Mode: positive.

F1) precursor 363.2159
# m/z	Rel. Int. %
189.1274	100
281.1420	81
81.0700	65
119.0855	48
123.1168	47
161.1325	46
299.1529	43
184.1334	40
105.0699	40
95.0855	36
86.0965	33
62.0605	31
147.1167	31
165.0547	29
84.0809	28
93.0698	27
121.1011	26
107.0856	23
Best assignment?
Small ions: 161.1325 C12H17+, 147.1167 C11H15+, 123.1168 C9H15+, 119.0855 C9H11+, 107.0856 C8H11+, 105.0699 C8H9+, 95.0855 C7H11+, 93.0698 C7H9+, 86.0965 C5H12N+, 84.0809 C5H10N+, 81.0700 C6H9+, 62.0605 C2H8NO+. Commonly read as 86.0965 (leucine or isoleucine immonium), 84.0809 (lysine or pipecolate immonium), though other structures fit. No formula scored well. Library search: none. RT 5.3 min.

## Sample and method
Species: Homo sapiens
Acquired on: Q Exactive
Study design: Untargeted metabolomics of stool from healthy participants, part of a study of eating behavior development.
Extract: ethanol-water (9:1)
Method: C18 RP-UHPLC, Q Exactive, positive mode
Clinical group: healthy
Material: stool
Study: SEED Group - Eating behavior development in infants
